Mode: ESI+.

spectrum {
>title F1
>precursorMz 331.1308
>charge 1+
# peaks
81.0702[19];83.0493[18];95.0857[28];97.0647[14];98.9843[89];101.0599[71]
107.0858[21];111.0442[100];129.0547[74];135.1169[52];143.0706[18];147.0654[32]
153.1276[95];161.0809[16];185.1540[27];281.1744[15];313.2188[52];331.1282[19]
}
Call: Ion formula probably C17H24KO4+. This ion alone may not settle the call. Elutes at 592 s.
Annotated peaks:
- 331.1282 C17H24KO4+ precursor
- 185.1540 C11H21O2+
- 161.0809 C7H13O4+
- 153.1276 C10H17O+
- 147.0654 C6H11O4+
- 143.0706 C7H11O3+
- 135.1169 C10H15+
- 129.0547 C6H9O3+
- 111.0442 C6H7O2+
- 107.0858 C8H11+
- 101.0599 C5H9O2+
- 98.9843 C2H4KO2+
- 97.0647 C6H9O+
- 95.0857 C7H11+
- 83.0493 C5H7O+
- 81.0702 C6H9+

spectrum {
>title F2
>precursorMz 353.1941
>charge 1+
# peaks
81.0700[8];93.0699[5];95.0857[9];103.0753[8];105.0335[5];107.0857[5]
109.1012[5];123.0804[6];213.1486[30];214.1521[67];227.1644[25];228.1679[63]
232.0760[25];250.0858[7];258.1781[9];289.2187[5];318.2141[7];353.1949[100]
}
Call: Ion formula probably C17H30NaO6+. This ion alone may not settle the call. Elutes at 592 s.

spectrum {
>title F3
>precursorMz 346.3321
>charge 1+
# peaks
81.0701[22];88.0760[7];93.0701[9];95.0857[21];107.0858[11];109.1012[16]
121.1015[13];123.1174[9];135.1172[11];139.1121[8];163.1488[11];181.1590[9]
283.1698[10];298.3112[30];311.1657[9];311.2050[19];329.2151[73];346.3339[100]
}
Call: Ion formula probably C20H44NO3+. Elutes at 599 s.
Annotated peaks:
- 346.3339 C20H44NO3+ precursor
- 298.3112 C19H40NO+ (loss of CH4O2)
- 181.1590 C12H21O+
- 163.1488 C12H19+
- 139.1121 C9H15O+
- 135.1172 C10H15+
- 123.1174 C9H15+
- 121.1015 C9H13+
- 109.1012 C8H13+
- 107.0858 C8H11+
- 95.0857 C7H11+
- 93.0701 C7H9+
- 88.0760 C4H10NO+
- 81.0701 C6H9+

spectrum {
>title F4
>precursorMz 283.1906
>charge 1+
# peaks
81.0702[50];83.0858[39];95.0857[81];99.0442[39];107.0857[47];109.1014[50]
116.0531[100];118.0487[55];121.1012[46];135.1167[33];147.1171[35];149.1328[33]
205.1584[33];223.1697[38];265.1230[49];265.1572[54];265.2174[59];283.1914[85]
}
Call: The ion is C16H27O4+. This scan alone may not settle the call. Elutes at 594 s.
Annotated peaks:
- 283.1914 C16H27O4+ precursor
- 223.1697 C14H23O2+ (loss of C2H4O2)
- 205.1584 C14H21O+ (loss of C2H6O3)
- 149.1328 C11H17+
- 147.1171 C11H15+
- 135.1167 C10H15+
- 121.1012 C9H13+
- 109.1014 C8H13+
- 107.0857 C8H11+
- 99.0442 C5H7O2+
- 95.0857 C7H11+
- 83.0858 C6H11+
- 81.0702 C6H9+

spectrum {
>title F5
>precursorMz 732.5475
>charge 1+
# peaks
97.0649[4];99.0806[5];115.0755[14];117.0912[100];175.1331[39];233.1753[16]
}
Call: Likely PPG (12), CC(O)COC(C)COC(C)COC(C)COC(C)COC(C)COC(C)COC(C)COC(C)COC(C)COC(C)COC(C)CO (C36H74O13, [M+NH4]+). Elutes at 594 s.
Annotated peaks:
- 233.1753 C12H25O4+
- 175.1331 C9H19O3+
- 117.0912 C6H13O2+
- 115.0755 C6H11O2+
- 99.0806 C6H11O+
- 97.0649 C6H9O+
Ranked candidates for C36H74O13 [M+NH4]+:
- PPG (12), CC(O)COC(C)COC(C)COC(C)COC(C)COC(C)COC(C)COC(C)COC(C)COC(C)COC(C)COC(C)CO (89%)
- other (11%)

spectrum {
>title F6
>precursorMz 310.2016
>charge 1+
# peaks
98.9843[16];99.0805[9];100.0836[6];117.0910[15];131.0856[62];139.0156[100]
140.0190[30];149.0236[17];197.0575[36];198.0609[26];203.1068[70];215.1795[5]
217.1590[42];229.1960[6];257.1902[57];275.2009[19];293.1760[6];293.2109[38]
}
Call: Likely formula C17H24O4 ([M+NH4]+, ion C17H28NO4+). Much of the strong signal is not assigned to this ion. Elutes at 596 s.

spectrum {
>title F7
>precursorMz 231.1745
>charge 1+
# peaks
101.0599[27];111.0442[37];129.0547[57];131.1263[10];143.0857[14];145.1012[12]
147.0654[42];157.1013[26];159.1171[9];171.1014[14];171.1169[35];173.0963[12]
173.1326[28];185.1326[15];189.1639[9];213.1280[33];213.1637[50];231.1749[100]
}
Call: Ion formula probably C16H23O+. Elutes at 600 s.

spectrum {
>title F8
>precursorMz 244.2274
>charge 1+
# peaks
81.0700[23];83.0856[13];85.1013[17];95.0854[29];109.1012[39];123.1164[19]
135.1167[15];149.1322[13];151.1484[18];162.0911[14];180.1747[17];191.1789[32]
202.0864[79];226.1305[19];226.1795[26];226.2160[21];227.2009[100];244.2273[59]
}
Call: Tentatively the lipid NAE 12:0 (C14H29NO2, [M+H]+). Elutes at 594 s.
Annotated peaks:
- 244.2273 C14H30NO2+ precursor
- 227.2009 C14H27O2+ (loss of NH3)
- 226.2160 C14H28NO+ (loss of H2O)
- 191.1789 C14H23+ (loss of 2 H2O + NH3)
- 180.1747 C12H22N+ (loss of C2H8O2)
- 151.1484 C11H19+ (loss of C3H11NO2)
- 149.1322 C11H17+ (loss of C3H13NO2)
- 123.1164 C9H15+
- 109.1012 C8H13+
- 95.0854 C7H11+
- 85.1013 C6H13+
- 83.0856 C6H11+
- 81.0700 C6H9+

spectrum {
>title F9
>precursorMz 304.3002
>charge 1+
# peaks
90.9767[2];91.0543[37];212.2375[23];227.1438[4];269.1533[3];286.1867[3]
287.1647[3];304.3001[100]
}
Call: The ion is C21H38N+. This scan alone may not settle the call. Elutes at 598 s.
Annotated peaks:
- 304.3001 C21H38N+ precursor
- 212.2375 C14H30N+ (loss of C7H8)
- 91.0543 C7H7+

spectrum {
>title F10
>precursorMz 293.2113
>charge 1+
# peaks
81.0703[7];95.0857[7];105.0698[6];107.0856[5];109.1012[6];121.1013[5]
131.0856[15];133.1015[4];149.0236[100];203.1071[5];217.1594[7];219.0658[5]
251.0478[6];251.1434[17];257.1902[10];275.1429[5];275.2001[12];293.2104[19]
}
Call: The ion is C18H29O3+. Elutes at 597 s.

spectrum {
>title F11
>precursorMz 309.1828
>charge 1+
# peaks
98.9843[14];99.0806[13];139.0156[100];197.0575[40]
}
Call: Ion formula probably C14H30O5P+. Elutes at 593 s.
Annotated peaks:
- 197.0575 C6H14O5P+
- 139.0156 C3H8O4P+
- 99.0806 C6H11O+
- 98.9843 H4O4P+

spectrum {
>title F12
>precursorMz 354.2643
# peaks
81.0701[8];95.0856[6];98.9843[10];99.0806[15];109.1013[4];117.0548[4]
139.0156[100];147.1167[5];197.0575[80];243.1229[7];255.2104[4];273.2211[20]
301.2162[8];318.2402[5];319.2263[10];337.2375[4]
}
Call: Likely formula C20H32O4 ([M+NH4]+, ion C20H36NO4+). Much of the strong signal is not assigned to this ion. Elutes at 593 s.

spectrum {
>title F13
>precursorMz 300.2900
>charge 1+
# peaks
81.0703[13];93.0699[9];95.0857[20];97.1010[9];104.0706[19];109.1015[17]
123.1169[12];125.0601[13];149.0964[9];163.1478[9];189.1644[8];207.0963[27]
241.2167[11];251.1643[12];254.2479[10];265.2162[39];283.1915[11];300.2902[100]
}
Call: The ion is C18H38NO2+. Elutes at 594 s.
Annotated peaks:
- 300.2902 C18H38NO2+ precursor
- 254.2479 C16H32NO+ (loss of C2H6O)
- 241.2167 C15H29O2+ (loss of C3H9N)
- 163.1478 C12H19+
- 123.1169 C9H15+
- 109.1015 C8H13+
- 104.0706 C4H10NO2+
- 97.1010 C7H13+
- 95.0857 C7H11+
- 93.0699 C7H9+
- 81.0703 C6H9+

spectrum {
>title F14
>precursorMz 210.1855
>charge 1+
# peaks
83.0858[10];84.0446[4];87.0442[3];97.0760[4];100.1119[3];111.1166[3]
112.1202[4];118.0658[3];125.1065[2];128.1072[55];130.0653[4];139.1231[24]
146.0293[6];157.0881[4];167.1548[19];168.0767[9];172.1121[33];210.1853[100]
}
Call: The ion is C13H24NO+. This scan alone may not settle the call. Elutes at 593 s.

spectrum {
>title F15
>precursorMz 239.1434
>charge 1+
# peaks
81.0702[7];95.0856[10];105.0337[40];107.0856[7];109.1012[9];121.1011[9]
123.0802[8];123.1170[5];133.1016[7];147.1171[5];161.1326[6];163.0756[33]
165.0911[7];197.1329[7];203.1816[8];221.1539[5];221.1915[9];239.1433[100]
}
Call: Ion formula probably C17H19O+. Elutes at 596 s.
Annotated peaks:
- 239.1433 C17H19O+ precursor
- 197.1329 C15H17+ (loss of C2H2O)
- 147.1171 C11H15+ (loss of C6H4O)
- 133.1016 C10H13+
- 123.1170 C9H15+
- 123.0802 C8H11O+
- 121.1011 C9H13+
- 109.1012 C8H13+
- 107.0856 C8H11+
- 105.0337 C7H5O+
- 95.0856 C7H11+
- 81.0702 C6H9+

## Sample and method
Source given for the study: environmental samples
Acquired on: Q Exactive
Setting: coral reef
Material: reef water dissolved organic matter
Title: Moorea2021 Diel PearlJam Recharge
